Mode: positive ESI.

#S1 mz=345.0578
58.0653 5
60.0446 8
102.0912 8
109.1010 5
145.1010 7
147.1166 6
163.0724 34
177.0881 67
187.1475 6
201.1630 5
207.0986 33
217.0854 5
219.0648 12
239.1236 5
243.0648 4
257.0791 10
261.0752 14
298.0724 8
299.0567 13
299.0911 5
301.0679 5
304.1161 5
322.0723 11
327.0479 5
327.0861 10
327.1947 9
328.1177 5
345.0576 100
C15H14NaO8+; most likely C15H14O8 as [M+Na]+. No structure assigned. It comes off at 239 s.

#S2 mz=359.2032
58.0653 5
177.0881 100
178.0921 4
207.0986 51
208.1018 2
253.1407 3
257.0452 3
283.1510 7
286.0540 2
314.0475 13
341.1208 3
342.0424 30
The ion is C14H27N6O5+. Class: Organonitrogen compounds. It comes off at 273 s.
Assigned peaks: 58.0653: C3H8N+; 177.0881: C7H9N6+; 283.1510: C11H19N6O3+ (loss of C3H8O2)
Chance of each structure for C14H28N6O6 [M+H-H2O]+: COCN(CO)c1nc(N(COC)COC)nc(N(COC)COC)n1 (30%); something else (70%)

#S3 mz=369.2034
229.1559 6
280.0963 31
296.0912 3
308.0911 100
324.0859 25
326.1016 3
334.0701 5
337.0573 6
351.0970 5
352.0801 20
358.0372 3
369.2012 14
The ion is C21H30NaO4+. A better scan would help confirm this. Some main peaks are unassigned, so the spectrum may be mixed. It comes off at 274 s.

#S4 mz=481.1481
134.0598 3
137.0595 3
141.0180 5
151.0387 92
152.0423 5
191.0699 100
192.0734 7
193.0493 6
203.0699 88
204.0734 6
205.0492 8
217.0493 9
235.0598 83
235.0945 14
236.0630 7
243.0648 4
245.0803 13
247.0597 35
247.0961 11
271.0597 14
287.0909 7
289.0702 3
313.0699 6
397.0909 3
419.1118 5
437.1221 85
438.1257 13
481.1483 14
Likely calcium adduct ion: CaC17H32N3O8Cl+. It comes off at 258 s.

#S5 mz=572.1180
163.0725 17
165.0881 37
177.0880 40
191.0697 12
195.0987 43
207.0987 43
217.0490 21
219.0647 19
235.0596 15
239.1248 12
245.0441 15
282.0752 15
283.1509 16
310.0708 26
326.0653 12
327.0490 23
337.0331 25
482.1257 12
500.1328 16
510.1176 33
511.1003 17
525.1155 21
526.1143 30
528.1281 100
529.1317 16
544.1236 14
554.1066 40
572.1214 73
Mass differences fit H2O to 554.1066, CO to 544.1236, CO2 to 528.1281. No confident formula. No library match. It comes off at 240 s.

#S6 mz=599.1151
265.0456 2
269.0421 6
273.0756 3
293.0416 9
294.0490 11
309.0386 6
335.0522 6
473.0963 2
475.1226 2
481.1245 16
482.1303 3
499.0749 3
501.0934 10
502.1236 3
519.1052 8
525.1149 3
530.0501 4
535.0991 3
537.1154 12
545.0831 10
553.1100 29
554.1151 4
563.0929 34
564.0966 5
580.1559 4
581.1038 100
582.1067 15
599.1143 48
C30H24NaO12+; most likely C30H24O12 as [M+Na]+. No structure assigned. It comes off at 263 s.
Assigned peaks: 269.0421: C13H10NaO5+; 293.0416: C15H10NaO5+; 294.0490: C15H11NaO5+•; 309.0386: C17H9O6+; 335.0522: C17H12NaO6+; 481.1245: C27H22NaO7+; 519.1052: C29H20NaO8+ (loss of CH4O4); 537.1154: C29H22NaO9+ (loss of CH2O3); 553.1100: C29H22NaO10+ (loss of CH2O2); 581.1038: C30H22NaO11+ (loss of H2O); 599.1143: C30H24NaO12+ (precursor)

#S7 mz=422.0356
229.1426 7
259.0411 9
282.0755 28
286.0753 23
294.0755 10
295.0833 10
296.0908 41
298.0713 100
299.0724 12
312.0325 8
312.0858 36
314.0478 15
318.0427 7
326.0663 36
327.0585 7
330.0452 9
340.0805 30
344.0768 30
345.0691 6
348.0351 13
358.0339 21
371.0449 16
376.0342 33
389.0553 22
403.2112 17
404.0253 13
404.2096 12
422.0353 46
Mass differences fit H2O to 404.0253, C2H2O3 to 348.0351. Tentative formulas, best first: C18H16NO7S2+, score 0.11. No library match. It comes off at 264 s.

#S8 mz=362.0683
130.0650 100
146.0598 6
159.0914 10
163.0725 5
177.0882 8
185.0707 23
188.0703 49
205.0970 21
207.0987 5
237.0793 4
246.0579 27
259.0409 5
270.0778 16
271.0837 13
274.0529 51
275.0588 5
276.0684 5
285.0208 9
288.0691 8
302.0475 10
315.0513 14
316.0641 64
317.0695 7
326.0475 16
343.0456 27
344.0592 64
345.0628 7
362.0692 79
C17H16NO6S+; most likely C17H15NO6S as [M+H]+. No structure assigned. A better scan would help confirm this. It comes off at 270 s.
Assigned peaks: 130.0650: C9H8N+; 146.0598: C9H8NO+; 188.0703: C11H10NO2+; 246.0579: C13H12NO2S+; 259.0409: C14H11O3S+; 271.0837: C15H13NO4+•; 274.0529: C14H12NO3S+ (loss of C3H4O3); 276.0684: C14H14NO3S+ (loss of C3H2O3); 285.0208: C15H9O4S+ (loss of C2H7NO2); 288.0691: C15H14NO3S+ (loss of C2H2O3); 302.0475: C15H12NO4S+ (loss of C2H4O2); 316.0641: C16H14NO4S+ (loss of CH2O2); 326.0475: C17H12NO4S+ (loss of 2 H2O); 344.0592: C17H14NO5S+ (loss of H2O); 362.0692: C17H16NO6S+ (precursor)

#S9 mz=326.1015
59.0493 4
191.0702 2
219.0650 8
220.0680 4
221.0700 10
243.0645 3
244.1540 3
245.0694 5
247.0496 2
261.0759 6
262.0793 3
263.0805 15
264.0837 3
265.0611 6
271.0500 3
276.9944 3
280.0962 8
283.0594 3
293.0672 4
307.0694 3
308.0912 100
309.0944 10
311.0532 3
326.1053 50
Mass differences fit H2O to 308.0912. Tentative formulas, best first: C18H16NO5+, score 0.96. The first would be C18H15NO5 as [M+H]+. If C18H16NO5+: fragment formulas: 308.0912 C18H14NO4+, 280.0962 C17H14NO3+, 261.0759 C14H13O5+, 219.0650 C12H11O4+, 59.0493 C3H7O+. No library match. It comes off at 220 s.

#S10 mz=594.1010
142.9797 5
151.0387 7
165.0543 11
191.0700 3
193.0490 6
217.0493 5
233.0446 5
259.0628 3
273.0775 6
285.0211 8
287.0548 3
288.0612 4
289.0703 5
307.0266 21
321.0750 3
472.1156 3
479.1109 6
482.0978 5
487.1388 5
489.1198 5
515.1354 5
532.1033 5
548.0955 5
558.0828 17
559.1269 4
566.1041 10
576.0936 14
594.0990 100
The ion is C30H21NNaO11+. This ion alone may not settle the call. It comes off at 240 s.

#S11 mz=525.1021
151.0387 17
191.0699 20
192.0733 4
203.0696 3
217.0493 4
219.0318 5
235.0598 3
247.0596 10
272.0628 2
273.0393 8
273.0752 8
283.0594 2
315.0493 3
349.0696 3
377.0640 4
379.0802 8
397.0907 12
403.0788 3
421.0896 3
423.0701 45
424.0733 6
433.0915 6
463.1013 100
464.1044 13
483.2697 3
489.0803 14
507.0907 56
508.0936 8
C26H21O12+; most likely C26H20O12 as [M+H]+. No structure assigned. It comes off at 254 s.
Assigned peaks: 151.0387: C8H7O3+; 191.0699: C11H11O3+; 217.0493: C12H9O4+; 247.0596: C13H11O5+; 273.0393: C14H9O6+; 273.0752: C15H13O5+; 377.0640: C21H13O7+; 379.0802: C21H15O7+; 397.0907: C21H17O8+; 423.0701: C22H15O9+; 433.0915: C24H17O8+ (loss of C2H4O4); 463.1013: C25H19O9+ (loss of CH2O3); 489.0803: C26H17O10+ (loss of 2 H2O); 507.0907: C26H19O11+ (loss of H2O)

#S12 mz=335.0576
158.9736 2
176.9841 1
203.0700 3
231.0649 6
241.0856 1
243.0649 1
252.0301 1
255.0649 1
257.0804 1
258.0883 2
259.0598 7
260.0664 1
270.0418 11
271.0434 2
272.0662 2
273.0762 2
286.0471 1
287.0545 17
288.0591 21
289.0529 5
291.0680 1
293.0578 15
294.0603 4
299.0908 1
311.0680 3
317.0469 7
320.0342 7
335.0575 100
Mass differences fit H2O to 317.0469, CH2O2 to 289.0529, CH4S to 287.0545. No confident formula. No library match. It comes off at 246 s.

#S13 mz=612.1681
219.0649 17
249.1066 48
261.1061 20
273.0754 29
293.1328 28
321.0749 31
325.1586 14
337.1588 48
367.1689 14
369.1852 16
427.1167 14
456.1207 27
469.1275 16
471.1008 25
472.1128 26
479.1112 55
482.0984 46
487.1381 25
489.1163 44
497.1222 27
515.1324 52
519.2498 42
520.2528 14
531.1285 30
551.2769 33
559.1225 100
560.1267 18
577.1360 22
Tentative composition C30H30NO13+. It comes off at 242 s.
Assigned peaks: 219.0649: C12H11O4+; 273.0754: C15H13O5+; 293.1328: C23H17+; 321.0749: C19H13O5+; 325.1586: C24H21O+; 337.1588: C25H21O+; 367.1689: C26H23O2+; 369.1852: C26H25O2+; 427.1167: C26H19O6+; 456.1207: C27H20O7+•; 469.1275: C28H21O7+; 471.1008: C19H21NO13+•; 472.1128: C27H20O8+•; 479.1112: C29H19O7+; 482.0984: C28H18O8+•; 487.1381: C28H23O8+; 489.1163: C27H21O9+; 497.1222: C29H21O8+; 515.1324: C29H23O9+ (loss of CH7NO4); 531.1285: C29H23O10+ (loss of CH7NO3); 559.1225: C30H23O11+ (loss of 2 H2O + NH3)

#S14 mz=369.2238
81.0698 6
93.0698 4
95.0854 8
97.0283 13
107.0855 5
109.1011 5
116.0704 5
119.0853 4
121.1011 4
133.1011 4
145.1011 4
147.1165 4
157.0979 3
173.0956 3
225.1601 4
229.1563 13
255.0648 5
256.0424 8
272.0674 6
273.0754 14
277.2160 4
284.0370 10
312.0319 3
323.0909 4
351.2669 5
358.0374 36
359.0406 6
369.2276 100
Small ions: 147.1165 C11H15+, 145.1011 C11H13+, 133.1011 C10H13+, 121.1011 C9H13+, 119.0853 C9H11+, 116.0704 C5H10NO2+, 109.1011 C8H13+, 107.0855 C8H11+, 97.0283 C5H5O2+, 95.0854 C7H11+, 93.0698 C7H9+, 81.0698 C6H9+. No confident formula. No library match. It comes off at 272 s.

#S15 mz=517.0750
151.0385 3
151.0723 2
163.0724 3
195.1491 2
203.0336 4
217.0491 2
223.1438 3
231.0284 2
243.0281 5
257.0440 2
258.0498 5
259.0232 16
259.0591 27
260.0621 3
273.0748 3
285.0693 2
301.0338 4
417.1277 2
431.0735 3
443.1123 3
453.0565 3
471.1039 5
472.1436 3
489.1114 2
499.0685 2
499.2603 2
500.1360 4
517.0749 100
Tentative formulas, best first: C19H21N2O13S+, score 0.31. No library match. It comes off at 268 s.

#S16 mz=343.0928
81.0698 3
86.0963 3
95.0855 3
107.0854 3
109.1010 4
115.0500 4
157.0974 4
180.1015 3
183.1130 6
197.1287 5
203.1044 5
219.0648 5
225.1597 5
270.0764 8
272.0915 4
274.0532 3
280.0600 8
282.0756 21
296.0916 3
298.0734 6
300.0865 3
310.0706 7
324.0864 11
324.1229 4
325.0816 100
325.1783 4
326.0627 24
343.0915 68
Tentative composition C17H15N2O6+. It comes off at 267 s.
Assigned peaks: 219.0648: C12H11O4+; 270.0764: C15H12NO4+ (loss of C2H3NO2); 280.0600: C16H10NO4+ (loss of CH5NO2); 282.0756: C16H12NO4+ (loss of CH3NO2); 325.0816: C17H13N2O5+ (loss of H2O); 343.0915: C17H15N2O6+ (precursor)

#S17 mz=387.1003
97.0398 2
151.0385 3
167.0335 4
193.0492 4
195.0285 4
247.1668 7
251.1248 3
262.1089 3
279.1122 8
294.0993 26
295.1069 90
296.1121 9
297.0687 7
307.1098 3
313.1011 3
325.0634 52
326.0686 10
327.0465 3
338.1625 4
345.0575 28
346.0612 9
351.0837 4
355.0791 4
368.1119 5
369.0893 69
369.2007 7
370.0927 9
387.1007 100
Mass differences fit H2O to 369.0893. Tentative formulas, best first: C19H19N2O5S+, score 0.82. The first would be C19H18N2O5S as [M+H]+. If C19H19N2O5S+: main product ions: 369.0893 C19H17N2O4S+, 325.0634 C17H13N2O3S+, 297.0687 C16H13N2O2S+, 295.1069 C17H15N2O3+, 279.1122 C17H15N2O2+, 195.0285 C9H7O5+, 193.0492 C10H9O4+, 167.0335 C8H7O4+. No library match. It comes off at 222 s.

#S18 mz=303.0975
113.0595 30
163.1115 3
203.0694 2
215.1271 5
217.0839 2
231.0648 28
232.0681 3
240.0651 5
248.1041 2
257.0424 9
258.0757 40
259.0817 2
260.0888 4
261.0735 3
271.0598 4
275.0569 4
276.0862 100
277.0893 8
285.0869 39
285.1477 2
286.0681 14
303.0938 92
Mass differences fit H2O to 285.0869, HCN to 276.0862, CH3NO to 258.0757. Tentative formulas, best first: C15H15N2O5+, score 0.89. The first would be C15H14N2O5 as [M+H]+. If C15H15N2O5+: peaks explained: 285.0869 C15H13N2O4+, 276.0862 C14H14NO5+, 258.0757 C14H12NO4+, 240.0651 C14H10NO3+, 231.0648 C13H11O4+, 113.0595 C6H9O2+. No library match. It comes off at 235 s.

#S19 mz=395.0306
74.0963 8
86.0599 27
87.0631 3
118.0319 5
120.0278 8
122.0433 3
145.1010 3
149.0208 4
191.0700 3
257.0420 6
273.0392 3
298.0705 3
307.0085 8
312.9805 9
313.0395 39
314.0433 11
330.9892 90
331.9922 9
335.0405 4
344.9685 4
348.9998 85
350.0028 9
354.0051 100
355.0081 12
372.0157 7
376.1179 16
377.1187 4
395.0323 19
Small ions: 86.0599 C4H8NO+, 74.0963 C4H12N+. No confident formula. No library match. It comes off at 271 s.

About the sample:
Organism: Alternaria
Instrument: Q Exactive
Preparation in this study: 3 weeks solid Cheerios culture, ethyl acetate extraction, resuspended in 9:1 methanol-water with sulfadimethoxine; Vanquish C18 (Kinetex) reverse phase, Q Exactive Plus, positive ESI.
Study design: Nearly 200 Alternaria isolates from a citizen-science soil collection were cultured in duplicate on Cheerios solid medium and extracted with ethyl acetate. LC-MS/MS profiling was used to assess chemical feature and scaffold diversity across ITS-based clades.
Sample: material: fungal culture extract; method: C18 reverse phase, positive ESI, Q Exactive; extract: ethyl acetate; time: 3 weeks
Data set: Chemical and Genetic Fungal Diversity
MassIVE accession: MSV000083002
